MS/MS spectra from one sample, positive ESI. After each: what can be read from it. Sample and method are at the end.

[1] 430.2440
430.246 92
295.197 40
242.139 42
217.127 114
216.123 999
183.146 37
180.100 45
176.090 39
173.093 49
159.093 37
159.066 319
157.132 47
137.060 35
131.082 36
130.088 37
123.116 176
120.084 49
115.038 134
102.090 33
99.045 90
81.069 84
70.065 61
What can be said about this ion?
Best ion formula, uncertain: C21H36NO8+. This scan alone may not settle the call. Eluted at 3.9 min.
Ranked candidates for C21H35NO8 [M+H]+: COC(=O)CCC(=O)OCCN1C(C)(C)CC(OC(=O)CCC(=O)OC)CC1(C)C 0.27; CC1(C)CC(OC(=O)CCCC(=O)O)CC(C)(C)N1CCOC(=O)CCCC(=O)O (in silico) 0.03; not listed 0.70
Fragment ions: 430.246 = C21H36NO8+ (precursor); 242.139 = C12H20NO4+; 216.123 = C10H18NO4+; 159.066 = C7H11O4+; 123.116 = C9H15+; 99.045 = C5H7O2+; 70.065 = C4H8N+

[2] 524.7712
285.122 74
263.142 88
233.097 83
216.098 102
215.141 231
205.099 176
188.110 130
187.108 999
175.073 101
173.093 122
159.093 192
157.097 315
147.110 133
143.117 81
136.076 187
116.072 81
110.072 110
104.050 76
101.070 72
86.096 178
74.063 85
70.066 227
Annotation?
Small ions: 136.076 C8H10NO+, 70.066 C4H8N+. Eluted at 3.9 min.

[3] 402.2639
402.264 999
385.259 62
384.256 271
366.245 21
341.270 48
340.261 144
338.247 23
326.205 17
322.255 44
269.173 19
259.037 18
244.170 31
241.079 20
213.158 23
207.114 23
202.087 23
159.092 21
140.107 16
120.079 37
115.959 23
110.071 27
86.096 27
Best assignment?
Best ion formula, uncertain: C24H36NO4+. This scan alone may not settle the call. Eluted at 3.9 min.

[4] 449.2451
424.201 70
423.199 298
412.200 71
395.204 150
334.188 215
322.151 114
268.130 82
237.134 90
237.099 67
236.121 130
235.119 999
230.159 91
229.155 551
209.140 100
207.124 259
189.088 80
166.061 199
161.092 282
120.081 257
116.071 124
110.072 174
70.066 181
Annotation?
Reads as magnesium adduct ion (MgC17H37N4O8+). Eluted at 4.0 min.

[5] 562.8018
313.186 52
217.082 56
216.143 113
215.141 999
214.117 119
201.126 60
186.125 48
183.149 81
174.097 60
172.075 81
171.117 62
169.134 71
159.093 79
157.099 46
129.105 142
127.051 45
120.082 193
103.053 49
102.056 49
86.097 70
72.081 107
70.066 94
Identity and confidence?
Small ions: 171.117 C13H15+, 169.134 C9H17N2O+, 86.097 C5H12N+, 72.081 C4H10N+. Eluted at 4.1 min.

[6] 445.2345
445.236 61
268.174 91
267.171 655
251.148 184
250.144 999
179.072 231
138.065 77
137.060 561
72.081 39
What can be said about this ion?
[M+H]+ of C24H32N2O6; best candidate, uncertain: JBIR-94, COc1cc(CCC(=O)NCCCCNC(=O)CCc2ccc(O)c(OC)c2)ccc1O. Eluted at 4.2 min.
Ranked candidates for C24H32N2O6 [M+H]+: JBIR-94, COc1cc(CCC(=O)NCCCCNC(=O)CCc2ccc(O)c(OC)c2)ccc1O 0.67; not listed 0.33
Fragment ions: 445.236 = C24H33N2O6+ (precursor); 267.171 = C14H23N2O3+; 250.144 = C14H20NO3+; 137.060 = C8H9O2+

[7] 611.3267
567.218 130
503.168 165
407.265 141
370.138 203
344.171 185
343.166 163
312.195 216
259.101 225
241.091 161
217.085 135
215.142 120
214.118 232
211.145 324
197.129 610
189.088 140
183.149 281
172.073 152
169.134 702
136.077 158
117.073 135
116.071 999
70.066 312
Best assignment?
Best ion formula, uncertain: C32H44N5O7+. The selected precursor is its M+1 isotope peak. Eluted at 4.2 min.

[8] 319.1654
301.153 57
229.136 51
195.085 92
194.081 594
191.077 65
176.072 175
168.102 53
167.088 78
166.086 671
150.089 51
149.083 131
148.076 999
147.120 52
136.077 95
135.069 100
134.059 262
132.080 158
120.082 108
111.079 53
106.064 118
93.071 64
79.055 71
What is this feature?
Best ion formula, uncertain: C17H23N2O4+. This spectrum alone may not be enough to confirm it. Eluted at 4.3 min.
Fragment ions: 194.081 = C10H12NO3+; 168.102 = C9H14NO2+; 166.086 = C9H12NO2+; 149.083 = C9H11NO+•; 148.076 = C9H10NO+; 134.059 = C8H8NO+; 79.055 = C6H7+

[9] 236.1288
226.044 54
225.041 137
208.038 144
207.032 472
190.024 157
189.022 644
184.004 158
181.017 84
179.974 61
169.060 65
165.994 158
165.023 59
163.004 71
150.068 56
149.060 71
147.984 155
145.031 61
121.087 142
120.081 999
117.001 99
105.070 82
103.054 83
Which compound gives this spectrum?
Reads as calcium adduct ion (CaC8H21N4Na+). Eluted at 4.4 min.

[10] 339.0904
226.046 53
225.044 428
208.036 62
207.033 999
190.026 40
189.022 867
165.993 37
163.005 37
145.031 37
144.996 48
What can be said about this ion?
Likely siloxane background ion. Eluted at 4.4 min.

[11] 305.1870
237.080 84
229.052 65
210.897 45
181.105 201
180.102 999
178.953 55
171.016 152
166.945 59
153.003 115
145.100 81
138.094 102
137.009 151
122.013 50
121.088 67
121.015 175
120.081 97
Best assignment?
[M+H]+ of C17H24N2O3; best candidate, uncertain: methyl (2S)-2-(cyclohexylcarbamoylamino)-3-phenylpropanoate, COC(=O)C(Cc1ccccc1)NC(=O)NC1CCCCC1. This scan alone may not settle the call. Eluted at 4.7 min.
Ranked candidates for C17H24N2O3 [M+H]+: methyl (2S)-2-(cyclohexylcarbamoylamino)-3-phenylpropanoate, COC(=O)C(Cc1ccccc1)NC(=O)NC1CCCCC1 0.59; not listed 0.41
Fragment ions: 180.102 = C10H14NO2+; 120.081 = C8H10N+

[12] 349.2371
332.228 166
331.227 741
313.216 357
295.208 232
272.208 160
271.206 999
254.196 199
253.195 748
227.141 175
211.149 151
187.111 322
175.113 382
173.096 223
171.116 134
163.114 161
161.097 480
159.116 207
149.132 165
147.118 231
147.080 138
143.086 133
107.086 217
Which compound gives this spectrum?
[M+H]+ of C21H32O4; best candidate, uncertain: Alfadolone, CC12CC(=O)C3C(CCC4CC(O)CCC43C)C1CCC2C(=O)CO. Eluted at 4.7 min.
Ranked candidates for C21H32O4 [M+H]+: Alfadolone, CC12CC(=O)C3C(CCC4CC(O)CCC43C)C1CCC2C(=O)CO 0.51; CC(=O)C1(O)CCC2C3CCC4CC(O)CCC4(C)C3C(=O)CC21C 0.19; CC12CCC3C(CCC4=CC(=O)CC(O)C43C)C1CCC2C(O)CO 0.05; CC(=O)C1CCC2C3CCC4CC(O)C(O)CC4(C)C3C(=O)CC12C 0.03; not listed 0.22
Fragment ions: 331.227 = C21H31O3+; 313.216 = C21H29O2+; 271.206 = C19H27O+; 253.195 = C19H25+; 187.111 = C13H15O+; 175.113 = C12H15O+; 173.096 = C12H13O+; 171.116 = C13H15+; 161.097 = C11H13O+; 159.116 = C12H15+; 149.132 = C11H17+; 147.118 = C11H15+; 147.080 = C10H11O+; 143.086 = C11H11+; 107.086 = C8H11+

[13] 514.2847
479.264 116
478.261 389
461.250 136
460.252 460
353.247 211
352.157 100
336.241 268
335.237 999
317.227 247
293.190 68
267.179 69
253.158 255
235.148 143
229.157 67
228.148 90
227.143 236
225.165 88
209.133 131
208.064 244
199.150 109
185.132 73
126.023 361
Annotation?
[M+H]+ of C26H43NO7S; best candidate, uncertain: 7-oxo-taurodeoxycholate, CC(CCC(=O)NCCS(=O)(=O)O)C1CCC2C3C(=O)CC4CC(O)CCC4(C)C3CC(O)C12C. Class: Steroids and steroid derivatives. Eluted at 4.8 min.
Ranked candidates for C26H43NO7S [M+H]+: 7-oxo-taurodeoxycholate, CC(CCC(=O)NCCS(=O)(=O)O)C1CCC2C3C(=O)CC4CC(O)CCC4(C)C3CC(O)C12C 0.51; not listed 0.49
Fragment ions: 478.261 = C26H40NO5S+; 460.252 = C26H38NO4S+; 353.247 = C24H33O2+; 352.157 = C18H26NO4S+; 335.237 = C24H31O+; 317.227 = C24H29+; 267.179 = C16H27OS+; 253.158 = C18H21O+; 235.148 = C18H19+; 227.143 = C16H19O+; 225.165 = C17H21+; 209.133 = C16H17+; 208.064 = C7H14NO4S+; 185.132 = C14H17+; 126.023 = C2H8NO3S+

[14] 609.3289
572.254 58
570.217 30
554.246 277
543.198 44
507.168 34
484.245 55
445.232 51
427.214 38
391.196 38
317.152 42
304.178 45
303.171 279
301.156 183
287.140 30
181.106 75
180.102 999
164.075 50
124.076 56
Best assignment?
Ion C33H45N4O7+, likely [M+H]+ of C33H44N4O7; structure open. Eluted at 4.9 min.
Ranked candidates for C33H44N4O7 [M+H]+: CCC1=C(C)C(Cc2[nH]c(Cc3[nH]c(CC4NC(=O)C(C)=C4CCO)c(C)c3CCC(=O)O)c(CCC(=O)O)c2C)NC1=O 0.30; CC=C1C(=O)NC(Cc2[nH]c(Cc3[nH]c(=CC4NC(=O)C(C)C4CC)c(=CO)c3CCC(=O)O)c(CCC(=O)O)c2C)C1C 0.04; CCC1C(=O)NC(Cc2[nH]c(Cc3[nH]c(C=C4NC(=O)C(C)C4CC)c(C)c3CCC(=O)O)c(CCC(=O)O)c2C)C1=CO 0.04; not listed 0.62
Fragment ions: 484.245 = C26H34N3O6+; 445.232 = C24H33N2O6+; 303.171 = C17H23N2O3+; 301.156 = C17H21N2O3+; 180.102 = C10H14NO2+; 124.076 = C7H10NO+

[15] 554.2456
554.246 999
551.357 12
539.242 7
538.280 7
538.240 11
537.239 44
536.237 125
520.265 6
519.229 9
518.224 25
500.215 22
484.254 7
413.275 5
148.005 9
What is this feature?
Mass differences fit H2O to 536.237, 2 H2O to 518.224, 3 H2O to 500.215. Eluted at 4.9 min.

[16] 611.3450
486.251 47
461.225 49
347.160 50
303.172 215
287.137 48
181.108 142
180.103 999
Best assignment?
Ion C33H47N4O7+, likely [M+H]+ of C33H46N4O7; structure open. Eluted at 5.0 min.
Fragment ions: 347.160 = C18H23N2O5+; 303.172 = C20H21N3+•; 180.103 = C10H14NO2+

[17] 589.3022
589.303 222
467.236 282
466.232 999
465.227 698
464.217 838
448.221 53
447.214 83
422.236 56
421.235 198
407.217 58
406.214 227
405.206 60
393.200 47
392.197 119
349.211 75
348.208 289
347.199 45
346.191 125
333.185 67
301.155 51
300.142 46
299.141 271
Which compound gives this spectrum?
Ion C33H41N4O6+, likely [M+H]+ of C33H40N4O6; structure open. Class: Tetrapyrroles and derivatives. Eluted at 5.0 min.
Ranked candidates for C33H40N4O6 [M+H]+: CC=C1C(=CC2=NC(=Cc3[nH]c(CC4NC(=O)C(CC)=C4C)c(C)c3CCC(=O)O)C(CCC(=O)O)=C2C)NC(=O)C1C (in silico) 0.13; not listed 0.87
Fragment ions: 589.303 = C33H41N4O6+ (precursor); 466.232 = C26H32N3O5+; 465.227 = C28H33O6+; 464.217 = C26H30N3O5+; 421.235 = C22H33N2O6+; 406.214 = C24H28N3O3+; 405.206 = C26H29O4+; 392.197 = C23H26N3O3+; 348.208 = C22H26N3O+; 346.191 = C22H24N3O+; 333.185 = C23H25O2+; 301.155 = C17H21N2O3+; 299.141 = C20H17N3+•

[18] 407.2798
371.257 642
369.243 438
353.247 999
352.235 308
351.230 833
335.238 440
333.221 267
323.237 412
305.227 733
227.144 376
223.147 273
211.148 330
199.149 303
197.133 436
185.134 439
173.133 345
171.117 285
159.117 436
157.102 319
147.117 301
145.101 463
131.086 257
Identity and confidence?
Ion C24H39O5+, likely [M+H]+ of C24H38O5; structure open. Class: Steroids and steroid derivatives. Eluted at 5.0 min.
Ranked candidates for C24H38O5 [M+H]+: 3beta,7alpha,12alpha-Trihydroxychol-5-en-24-oic Acid, CC(CCC(=O)O)C1CCC2C3C(O)C=C4CC(O)CCC4(C)C3CC(O)C12C 0.10; not listed 0.90
Fragment ions: 371.257 = C24H35O3+; 353.247 = C24H33O2+; 335.238 = C24H31O+; 323.237 = C23H31O+; 305.227 = C23H29+; 211.148 = C16H19+; 199.149 = C15H19+; 197.133 = C15H17+; 185.134 = C14H17+; 173.133 = C13H17+; 171.117 = C13H15+; 159.117 = C12H15+; 157.102 = C12H13+; 147.117 = C11H15+; 145.101 = C11H13+; 131.086 = C10H11+

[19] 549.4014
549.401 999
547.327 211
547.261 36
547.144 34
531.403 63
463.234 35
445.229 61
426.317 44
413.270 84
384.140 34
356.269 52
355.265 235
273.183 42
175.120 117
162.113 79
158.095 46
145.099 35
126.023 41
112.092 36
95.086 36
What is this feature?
Best ion formula, uncertain: C30H53N4O5+. This scan alone may not settle the call. Eluted at 5.1 min.

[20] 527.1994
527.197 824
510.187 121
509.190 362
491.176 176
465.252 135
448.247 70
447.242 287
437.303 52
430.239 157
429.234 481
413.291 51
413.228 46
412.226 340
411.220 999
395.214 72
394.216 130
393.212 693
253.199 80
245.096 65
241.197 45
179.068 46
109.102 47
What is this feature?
Mass differences fit H2O to 509.190, SO3 to 447.242. Eluted at 5.2 min.

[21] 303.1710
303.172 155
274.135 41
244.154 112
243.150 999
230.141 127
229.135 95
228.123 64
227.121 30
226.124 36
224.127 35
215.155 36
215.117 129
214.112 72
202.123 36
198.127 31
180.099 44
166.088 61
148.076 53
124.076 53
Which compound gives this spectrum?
Tentatively CCC1=C(C)C(=O)NC1=Cc1[nH]c(C)c(CCC(=O)O)c1C or a related isomer (C17H22N2O3, [M+H]+). Eluted at 5.2 min.
Ranked candidates for C17H22N2O3 [M+H]+: CCC1=C(C)C(=O)NC1=Cc1[nH]c(C)c(CCC(=O)O)c1C 0.20; CCC1=C(CC)C(=Cc2[nH]cc(CCC(=O)O)c2C)NC1=O 0.04; CCC1=C(C)C(=O)NC1=Cc1cc(C)c(CCCC(=O)O)[nH]1 0.03; not listed 0.73
Fragment ions: 303.172 = C17H23N2O3+ (precursor); 243.150 = C15H19N2O+; 230.141 = C14H18N2O+•; 148.076 = C9H10NO+; 124.076 = C7H10NO+

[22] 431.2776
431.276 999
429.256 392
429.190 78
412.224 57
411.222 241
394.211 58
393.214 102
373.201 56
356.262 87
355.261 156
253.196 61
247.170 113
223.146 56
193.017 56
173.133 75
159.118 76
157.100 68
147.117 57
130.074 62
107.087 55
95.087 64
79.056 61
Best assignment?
Composition C24H40NaO5+; not identified further. Eluted at 5.2 min.

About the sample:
Species: Acinonyx jubatus
Mass spectrometer: maXis
Preparation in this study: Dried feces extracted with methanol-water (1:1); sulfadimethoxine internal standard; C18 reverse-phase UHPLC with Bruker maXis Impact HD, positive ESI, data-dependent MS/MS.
Time: DAY 1
Method: C18 positive ESI maXis
Treatment: diet change to new meat diet
Health: healthy
Material: feces
Dataset: SEED - Cheetah diet / liver necrosis study -- data with LC RT shift
